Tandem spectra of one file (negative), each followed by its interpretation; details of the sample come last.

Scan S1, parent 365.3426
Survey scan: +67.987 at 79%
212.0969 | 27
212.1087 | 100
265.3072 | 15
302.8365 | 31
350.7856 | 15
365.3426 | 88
Ion formula probably C24H45O2-. Some main peaks are unassigned, so the spectrum may be mixed. tR 10.8 min. Collision energy 30.

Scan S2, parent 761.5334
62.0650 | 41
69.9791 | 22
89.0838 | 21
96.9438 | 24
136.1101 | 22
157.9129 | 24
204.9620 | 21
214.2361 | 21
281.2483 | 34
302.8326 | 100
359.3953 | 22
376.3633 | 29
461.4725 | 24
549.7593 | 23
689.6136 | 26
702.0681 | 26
Ion formula probably C41H78O10P-. Some main peaks are unassigned, so the spectrum may be mixed. tR 10.8 min. Collision energy 30.

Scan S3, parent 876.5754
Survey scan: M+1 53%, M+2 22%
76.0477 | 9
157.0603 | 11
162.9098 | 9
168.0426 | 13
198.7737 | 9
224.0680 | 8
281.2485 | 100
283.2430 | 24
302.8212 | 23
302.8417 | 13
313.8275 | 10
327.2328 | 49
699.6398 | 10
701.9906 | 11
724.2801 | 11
Probably PC 40:7, C48H82NO8P, as [M+HCOO]-. This scan alone may not settle the call. tR 10.9 min. Collision energy 30.
Assigned peaks: m/z 168.0426 C4H11NO4P-; m/z 281.2485 C18H33O2-; m/z 283.2430 C21H31-; m/z 327.2328 C22H31O2-

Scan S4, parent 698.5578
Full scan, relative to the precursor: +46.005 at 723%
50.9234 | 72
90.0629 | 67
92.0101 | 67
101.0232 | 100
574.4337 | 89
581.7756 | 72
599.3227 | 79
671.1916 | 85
Ion formula probably C40H76NO8-. Some main peaks are unassigned, so the spectrum may be mixed. tR 10.9 min. Collision energy 30.

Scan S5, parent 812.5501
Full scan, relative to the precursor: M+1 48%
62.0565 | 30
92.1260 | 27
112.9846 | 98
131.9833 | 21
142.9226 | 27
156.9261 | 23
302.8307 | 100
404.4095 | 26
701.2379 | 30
Ion formula probably C42H77F3NO10-. Another ion of the same compound would help confirm this. Some main peaks are unassigned, so the spectrum may be mixed. tR 10.9 min. Collision energy 30.

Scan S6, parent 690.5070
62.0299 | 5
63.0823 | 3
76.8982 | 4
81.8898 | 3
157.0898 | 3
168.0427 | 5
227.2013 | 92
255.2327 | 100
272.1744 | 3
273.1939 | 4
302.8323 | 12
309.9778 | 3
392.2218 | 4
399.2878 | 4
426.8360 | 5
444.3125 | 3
A weak lead: PE 32:0, C37H74NO8P, [M-H]-. tR 10.9 min. Collision energy 30.
Assigned peaks: m/z 168.0427 C4H11NO4P-; m/z 227.2013 C14H27O2-; m/z 255.2327 C16H31O2-

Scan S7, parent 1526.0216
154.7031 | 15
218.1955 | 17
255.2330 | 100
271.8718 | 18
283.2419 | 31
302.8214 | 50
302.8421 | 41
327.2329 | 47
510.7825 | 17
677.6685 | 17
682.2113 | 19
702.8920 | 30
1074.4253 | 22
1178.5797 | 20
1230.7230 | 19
Ion formula C86H147N2O16P2-; adduct and structure open. Another ion of the same compound would help confirm this. Some main peaks are unassigned, so the spectrum may be mixed. tR 10.9 min. Collision energy 30.

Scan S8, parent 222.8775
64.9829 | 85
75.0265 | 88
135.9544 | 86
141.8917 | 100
Reads as inorganic or metal-containing ion. tR 10.9 min. Collision energy 30.

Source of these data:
Instrument: Thermo Q Exactive HF-X Orbitrap
Run type: pooled QC
Method: data-dependent MS2, negative mode
Sample metadata: material: Hep3B Cells; chromatography: Reversed phase; Thermo Accucore C30 (150 x 2.1mm,2.6um)
Title: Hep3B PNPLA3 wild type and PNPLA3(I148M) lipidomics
